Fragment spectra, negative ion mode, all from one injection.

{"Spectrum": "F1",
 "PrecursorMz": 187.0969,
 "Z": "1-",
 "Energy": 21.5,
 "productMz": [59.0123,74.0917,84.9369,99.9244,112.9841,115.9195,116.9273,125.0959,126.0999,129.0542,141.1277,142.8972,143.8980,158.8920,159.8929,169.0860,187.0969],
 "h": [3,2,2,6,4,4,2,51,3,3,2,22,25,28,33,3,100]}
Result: Reads as inorganic or metal-containing ion. This scan alone may not settle the call. RT 37.5 min.

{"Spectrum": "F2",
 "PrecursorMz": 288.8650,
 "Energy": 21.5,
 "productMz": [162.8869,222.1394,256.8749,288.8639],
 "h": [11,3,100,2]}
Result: Reads as inorganic or metal-containing ion. RT 37.5 min.

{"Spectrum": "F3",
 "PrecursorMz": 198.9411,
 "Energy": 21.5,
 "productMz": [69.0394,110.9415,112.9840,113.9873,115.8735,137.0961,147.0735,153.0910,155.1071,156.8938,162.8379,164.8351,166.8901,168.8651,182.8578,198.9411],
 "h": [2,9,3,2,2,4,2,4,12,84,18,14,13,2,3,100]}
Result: Reads as inorganic or metal-containing ion. The spectrum may be mixed. RT 37.5 min.

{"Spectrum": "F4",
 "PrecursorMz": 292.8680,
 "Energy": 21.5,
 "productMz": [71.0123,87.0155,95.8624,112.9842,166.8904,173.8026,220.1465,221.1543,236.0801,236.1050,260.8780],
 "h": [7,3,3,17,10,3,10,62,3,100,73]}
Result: Reads as inorganic or metal-containing ion. This scan alone may not settle the call. The spectrum may be mixed. RT 37.5 min.

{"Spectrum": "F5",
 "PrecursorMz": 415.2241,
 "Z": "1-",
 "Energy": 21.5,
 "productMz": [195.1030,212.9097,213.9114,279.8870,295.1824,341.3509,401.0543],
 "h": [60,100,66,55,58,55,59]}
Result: Best ion formula, uncertain: C23H31N2O5-. Some main peaks are unassigned, so the spectrum may be mixed. RT 37.5 min.

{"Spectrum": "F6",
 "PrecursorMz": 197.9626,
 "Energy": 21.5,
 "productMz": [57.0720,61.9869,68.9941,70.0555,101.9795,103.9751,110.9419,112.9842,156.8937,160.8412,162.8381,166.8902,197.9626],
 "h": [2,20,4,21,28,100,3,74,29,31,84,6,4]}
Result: Reads as inorganic or metal-containing ion. The spectrum may be mixed. RT 37.5 min.

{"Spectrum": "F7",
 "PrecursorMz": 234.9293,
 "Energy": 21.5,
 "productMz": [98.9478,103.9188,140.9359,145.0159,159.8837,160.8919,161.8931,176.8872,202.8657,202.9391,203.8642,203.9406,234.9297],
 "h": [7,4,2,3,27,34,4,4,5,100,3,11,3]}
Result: Reads as inorganic or metal-containing ion. RT 37.5 min.

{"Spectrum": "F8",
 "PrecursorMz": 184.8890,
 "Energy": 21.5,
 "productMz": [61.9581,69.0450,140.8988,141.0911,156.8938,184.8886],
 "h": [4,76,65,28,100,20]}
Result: Losses from the precursor: CO to 156.8938, CO2 to 140.8988. No confident formula. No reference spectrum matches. RT 37.5 min.

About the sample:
Source: Solanum lycopersicum
Mass spectrometer: Thermo Q Exactive Plus Orbitrap
Study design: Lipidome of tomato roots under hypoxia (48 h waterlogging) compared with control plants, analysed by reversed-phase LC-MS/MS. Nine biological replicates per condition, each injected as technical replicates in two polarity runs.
Sample: treatment: hypoxia (48 h waterlogging); strain: Moneymaker; extract: isopropanol/chloroform/methanol lipid extraction; method: C30 reversed phase, negative mode; material: roots
Data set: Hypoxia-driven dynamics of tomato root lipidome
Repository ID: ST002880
